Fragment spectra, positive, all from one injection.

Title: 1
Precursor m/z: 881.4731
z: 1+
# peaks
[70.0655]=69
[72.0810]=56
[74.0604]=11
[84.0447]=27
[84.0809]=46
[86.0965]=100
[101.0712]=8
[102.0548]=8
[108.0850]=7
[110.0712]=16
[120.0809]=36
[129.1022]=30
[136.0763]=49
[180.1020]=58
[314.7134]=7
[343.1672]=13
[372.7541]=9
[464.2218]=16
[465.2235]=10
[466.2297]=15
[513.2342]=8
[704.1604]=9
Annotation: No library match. Formula: undetermined. Low-mass fragments fit 136.0763 C8H10NO+, 120.0809 C8H10N+, 110.0712 C5H8N3+, 102.0548 C4H8NO2+, 101.0712 C4H9N2O+, 86.0965 C5H12N+, 84.0809 C5H10N+, 84.0447 C4H6NO+, 74.0604 C3H8NO+, 72.0810 C4H10N+, 70.0655 C4H8N+. Often a marker: 136.0763 (tyrosine immonium), 120.0809 (phenylalanine immonium), 110.0712 (histidine immonium); isomers are possible. RT 4.5 min.

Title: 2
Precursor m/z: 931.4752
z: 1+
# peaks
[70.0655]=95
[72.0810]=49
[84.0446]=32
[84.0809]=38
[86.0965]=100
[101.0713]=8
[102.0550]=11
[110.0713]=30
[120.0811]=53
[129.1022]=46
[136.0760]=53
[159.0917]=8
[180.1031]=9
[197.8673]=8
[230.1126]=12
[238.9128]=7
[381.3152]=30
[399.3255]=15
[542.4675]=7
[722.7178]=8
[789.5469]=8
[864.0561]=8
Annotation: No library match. Formula: undetermined. Low-mass fragments fit 159.0917 C10H11N2+, 136.0760 C8H10NO+, 120.0811 C8H10N+, 110.0713 C5H8N3+, 102.0550 C4H8NO2+, 101.0713 C4H9N2O+, 86.0965 C5H12N+, 84.0809 C5H10N+, 84.0446 C4H6NO+, 72.0810 C4H10N+, 70.0655 C4H8N+. Often a marker: 136.0760 (tyrosine immonium), 120.0811 (phenylalanine immonium), 110.0713 (histidine immonium); isomers are possible. RT 4.4 min.

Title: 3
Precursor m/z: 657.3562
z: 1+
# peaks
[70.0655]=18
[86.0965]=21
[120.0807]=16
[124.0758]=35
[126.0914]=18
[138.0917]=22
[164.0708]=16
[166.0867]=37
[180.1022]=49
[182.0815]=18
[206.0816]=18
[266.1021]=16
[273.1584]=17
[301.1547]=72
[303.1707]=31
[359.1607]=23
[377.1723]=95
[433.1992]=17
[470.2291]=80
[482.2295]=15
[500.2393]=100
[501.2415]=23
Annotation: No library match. Formula: undetermined. Low-mass fragments fit 138.0917 C8H12NO+, 120.0807 C8H10N+, 86.0965 C5H12N+, 70.0655 C4H8N+. Often a marker: 120.0807 (phenylalanine immonium), 86.0965 (leucine or isoleucine immonium), 70.0655 (proline immonium); isomers are possible. RT 4.1 min.

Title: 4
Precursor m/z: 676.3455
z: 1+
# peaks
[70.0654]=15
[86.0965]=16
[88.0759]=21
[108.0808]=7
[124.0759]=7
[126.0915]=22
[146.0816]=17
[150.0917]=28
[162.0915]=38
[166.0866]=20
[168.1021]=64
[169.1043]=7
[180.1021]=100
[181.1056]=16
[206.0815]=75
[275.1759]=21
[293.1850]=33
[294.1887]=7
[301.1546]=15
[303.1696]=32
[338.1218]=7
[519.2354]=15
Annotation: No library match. Formula: undetermined. Low-mass fragments fit 150.0917 C9H12NO+, 146.0816 C6H12NO3+, 124.0759 C7H10NO+, 108.0808 C7H10N+, 88.0759 C4H10NO+, 86.0965 C5H12N+, 70.0654 C4H8N+. Often a marker: 86.0965 (leucine or isoleucine immonium); isomers are possible. RT 4.4 min.

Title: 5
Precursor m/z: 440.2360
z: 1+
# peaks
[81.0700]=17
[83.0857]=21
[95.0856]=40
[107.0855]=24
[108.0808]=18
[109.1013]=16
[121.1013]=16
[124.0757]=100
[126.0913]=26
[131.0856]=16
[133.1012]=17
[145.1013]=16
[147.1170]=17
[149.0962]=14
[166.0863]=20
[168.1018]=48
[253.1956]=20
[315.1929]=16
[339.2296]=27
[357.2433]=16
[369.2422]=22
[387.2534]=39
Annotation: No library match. Ranked ion formulas (unconfirmed): C25H34N3O2S+ (94% of fragment height). Low-mass fragments fit 147.1170 C11H15+, 145.1013 C11H13+, 133.1012 C10H13+, 131.0856 C10H11+, 121.1013 C9H13+, 109.1013 C8H13+, 108.0808 C7H10N+, 107.0855 C8H11+, 95.0856 C7H11+, 83.0857 C6H11+, 81.0700 C6H9+. RT 4.4 min.

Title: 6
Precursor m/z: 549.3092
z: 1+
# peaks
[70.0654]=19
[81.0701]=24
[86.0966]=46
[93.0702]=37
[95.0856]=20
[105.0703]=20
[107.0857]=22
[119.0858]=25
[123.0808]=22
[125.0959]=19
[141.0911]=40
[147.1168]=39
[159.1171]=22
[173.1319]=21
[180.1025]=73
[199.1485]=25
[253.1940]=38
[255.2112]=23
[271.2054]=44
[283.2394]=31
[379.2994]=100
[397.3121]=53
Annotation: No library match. Formula: undetermined. Low-mass fragments fit 173.1319 C13H17+, 159.1171 C12H15+, 147.1168 C11H15+, 123.0808 C8H11O+, 119.0858 C9H11+, 107.0857 C8H11+, 105.0703 C8H9+, 95.0856 C7H11+, 93.0702 C7H9+, 86.0966 C5H12N+, 81.0701 C6H9+, 70.0654 C4H8N+. Often a marker: 86.0966 (leucine or isoleucine immonium), 70.0654 (proline immonium); isomers are possible. RT 3.9 min.

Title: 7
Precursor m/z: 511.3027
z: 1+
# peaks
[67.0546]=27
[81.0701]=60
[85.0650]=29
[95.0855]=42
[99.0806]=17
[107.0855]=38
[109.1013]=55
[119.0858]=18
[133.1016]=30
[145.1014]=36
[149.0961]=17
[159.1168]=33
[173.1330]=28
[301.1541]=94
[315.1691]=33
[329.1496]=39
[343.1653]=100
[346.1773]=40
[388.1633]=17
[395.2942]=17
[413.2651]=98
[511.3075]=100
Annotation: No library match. Formula: undetermined. Low-mass fragments fit 173.1330 C13H17+, 159.1168 C12H15+, 145.1014 C11H13+, 133.1016 C10H13+, 119.0858 C9H11+, 109.1013 C8H13+, 107.0855 C8H11+, 95.0855 C7H11+, 85.0650 C5H9O+, 81.0701 C6H9+, 67.0546 C5H7+. RT 4.2 min.

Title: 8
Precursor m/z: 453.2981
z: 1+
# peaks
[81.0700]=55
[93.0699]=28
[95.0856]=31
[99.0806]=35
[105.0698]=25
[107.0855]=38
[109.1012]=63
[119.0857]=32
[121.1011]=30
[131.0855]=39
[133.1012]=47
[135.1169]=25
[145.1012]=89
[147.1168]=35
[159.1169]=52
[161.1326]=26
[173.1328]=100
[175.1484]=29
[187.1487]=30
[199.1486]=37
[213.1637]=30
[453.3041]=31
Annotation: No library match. Ranked ion formulas (unconfirmed): C29H41O4+ (100% of fragment height). Low-mass fragments fit 173.1328 C13H17+, 161.1326 C12H17+, 159.1169 C12H15+, 147.1168 C11H15+, 145.1012 C11H13+, 135.1169 C10H15+, 133.1012 C10H13+, 131.0855 C10H11+, 121.1011 C9H13+, 119.0857 C9H11+, 109.1012 C8H13+, 107.0855 C8H11+, 105.0698 C8H9+, 95.0856 C7H11+, 93.0699 C7H9+, 81.0700 C6H9+. RT 4.2 min.
